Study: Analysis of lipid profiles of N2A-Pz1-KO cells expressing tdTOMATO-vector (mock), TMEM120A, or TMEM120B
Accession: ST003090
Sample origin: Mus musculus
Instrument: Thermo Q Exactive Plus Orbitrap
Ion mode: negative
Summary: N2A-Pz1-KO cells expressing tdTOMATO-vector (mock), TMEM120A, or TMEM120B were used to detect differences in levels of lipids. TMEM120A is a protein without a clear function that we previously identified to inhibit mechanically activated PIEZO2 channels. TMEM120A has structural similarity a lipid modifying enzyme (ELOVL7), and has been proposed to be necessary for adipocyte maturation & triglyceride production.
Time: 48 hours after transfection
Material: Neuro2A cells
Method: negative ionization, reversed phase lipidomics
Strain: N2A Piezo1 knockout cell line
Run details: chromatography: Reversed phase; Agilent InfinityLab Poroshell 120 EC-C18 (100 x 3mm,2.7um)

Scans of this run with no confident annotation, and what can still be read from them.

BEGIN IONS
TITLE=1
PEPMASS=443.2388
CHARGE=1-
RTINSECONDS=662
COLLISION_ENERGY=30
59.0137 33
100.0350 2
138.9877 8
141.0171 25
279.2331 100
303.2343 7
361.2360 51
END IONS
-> A weak lead: FA 22:5, C22H34O2, [M+CF3COO]-. This ion alone may not settle the call.
Peaks: 59.0137 = C2H3O2- | 141.0171 = C4H4F3O2-

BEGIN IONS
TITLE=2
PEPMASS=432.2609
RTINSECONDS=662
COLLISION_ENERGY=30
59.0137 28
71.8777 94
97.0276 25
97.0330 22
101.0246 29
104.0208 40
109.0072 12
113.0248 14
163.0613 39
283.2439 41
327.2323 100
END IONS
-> Low-mass fragments fit 113.0248 C5H5O3-, 101.0246 C4H5O3-, 59.0137 C2H3O2-. No confident formula. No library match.

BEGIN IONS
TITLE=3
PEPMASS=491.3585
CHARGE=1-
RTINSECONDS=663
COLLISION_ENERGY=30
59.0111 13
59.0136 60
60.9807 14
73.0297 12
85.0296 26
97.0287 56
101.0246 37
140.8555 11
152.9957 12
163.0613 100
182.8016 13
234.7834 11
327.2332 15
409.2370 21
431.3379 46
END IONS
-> Neutral losses: C2H4O2 to 431.3379. Low-mass fragments fit 101.0246 C4H5O3-, 85.0296 C4H5O2-, 73.0297 C3H5O2-, 59.0136 C2H3O2-. No confident formula. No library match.

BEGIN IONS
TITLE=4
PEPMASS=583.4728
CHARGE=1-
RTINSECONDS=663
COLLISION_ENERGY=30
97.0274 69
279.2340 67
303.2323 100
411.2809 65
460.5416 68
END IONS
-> Best ion formula, uncertain: C38H63O4-. Much of the strong signal is not assigned to this ion.

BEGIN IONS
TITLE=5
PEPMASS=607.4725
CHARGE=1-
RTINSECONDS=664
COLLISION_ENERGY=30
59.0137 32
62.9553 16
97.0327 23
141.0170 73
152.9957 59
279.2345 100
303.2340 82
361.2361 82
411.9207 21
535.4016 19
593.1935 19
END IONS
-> Best ion formula, uncertain: C40H63O4-. Likely class: Fatty Acyls. This ion alone may not settle the call.
Peaks: 59.0137 = C2H3O2- | 279.2345 = C18H31O2- | 303.2340 = C20H31O2- | 361.2361 = C22H33O4-

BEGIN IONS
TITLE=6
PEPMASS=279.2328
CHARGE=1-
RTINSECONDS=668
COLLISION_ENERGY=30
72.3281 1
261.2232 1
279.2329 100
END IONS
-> Ion formula C18H31O2-; adduct and structure open. A better scan would help confirm this.

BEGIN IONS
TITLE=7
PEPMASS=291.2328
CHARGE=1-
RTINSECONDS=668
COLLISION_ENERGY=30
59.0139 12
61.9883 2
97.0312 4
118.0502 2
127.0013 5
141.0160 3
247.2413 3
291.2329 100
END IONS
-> Neutral losses: CO2 to 247.2413. Low-mass fragments fit 59.0139 C2H3O2-. No confident formula. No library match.

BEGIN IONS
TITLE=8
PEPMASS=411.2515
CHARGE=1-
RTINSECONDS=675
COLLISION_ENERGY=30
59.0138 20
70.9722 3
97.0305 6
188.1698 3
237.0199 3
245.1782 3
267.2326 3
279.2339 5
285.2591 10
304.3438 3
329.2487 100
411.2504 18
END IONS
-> Low-mass fragments fit 97.0305 C5H5O2-, 59.0138 C2H3O2-. No confident formula. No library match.

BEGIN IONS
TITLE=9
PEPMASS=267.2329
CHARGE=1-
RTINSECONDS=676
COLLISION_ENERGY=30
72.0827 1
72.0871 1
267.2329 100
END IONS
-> Best ion formula, uncertain: C17H31O2-. A better scan would help confirm this.

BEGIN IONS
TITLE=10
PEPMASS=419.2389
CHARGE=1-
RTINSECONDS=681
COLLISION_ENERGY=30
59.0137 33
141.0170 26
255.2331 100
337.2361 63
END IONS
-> A weak lead: FA 20:3, C20H34O2, [M+CF3COO]-. This ion alone may not settle the call.
Peaks: 59.0137 = C2H3O2- | 255.2331 = C16H31O2-

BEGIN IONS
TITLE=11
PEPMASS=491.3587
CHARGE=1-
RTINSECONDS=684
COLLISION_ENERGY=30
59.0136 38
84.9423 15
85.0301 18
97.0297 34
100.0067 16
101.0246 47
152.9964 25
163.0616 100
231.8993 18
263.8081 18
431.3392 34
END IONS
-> Neutral losses: C2H4O2 to 431.3392. Low-mass fragments fit 101.0246 C4H5O3-, 85.0301 C4H5O2-, 59.0136 C2H3O2-. No confident formula. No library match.

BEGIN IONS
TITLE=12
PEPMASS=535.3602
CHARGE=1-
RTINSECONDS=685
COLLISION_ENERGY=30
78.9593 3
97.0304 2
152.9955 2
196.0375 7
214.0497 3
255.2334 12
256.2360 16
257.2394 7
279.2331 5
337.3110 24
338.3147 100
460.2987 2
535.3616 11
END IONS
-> Ion formula C27H53NO7P-; adduct and structure open. The selected precursor is its M+1 isotope peak.

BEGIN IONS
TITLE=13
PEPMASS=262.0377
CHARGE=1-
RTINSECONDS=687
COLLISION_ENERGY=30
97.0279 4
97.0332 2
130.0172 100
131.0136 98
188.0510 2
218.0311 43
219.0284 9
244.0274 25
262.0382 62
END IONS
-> Likely metal adduct ion.

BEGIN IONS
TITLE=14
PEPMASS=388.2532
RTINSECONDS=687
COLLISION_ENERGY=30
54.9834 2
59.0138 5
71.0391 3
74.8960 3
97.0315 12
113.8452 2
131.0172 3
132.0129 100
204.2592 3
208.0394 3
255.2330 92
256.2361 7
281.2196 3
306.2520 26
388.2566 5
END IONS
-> Tentative formulas, best first: C20H38NO4S- (58% of fragment height). If right, neutral C20H39NO4S, [M-H]-. If C20H38NO4S-: peaks explained: 255.2330 C16H31O2-, 132.0129 C4H6NO2S-, 59.0138 C2H3O2-. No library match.

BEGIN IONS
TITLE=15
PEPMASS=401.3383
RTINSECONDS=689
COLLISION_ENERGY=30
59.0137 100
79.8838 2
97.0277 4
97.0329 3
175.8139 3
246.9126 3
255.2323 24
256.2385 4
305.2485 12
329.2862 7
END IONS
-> Low-mass fragments fit 59.0137 C2H3O2-. Tentative formulas, best first: C22H45N2O4- (58% of fragment height). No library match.
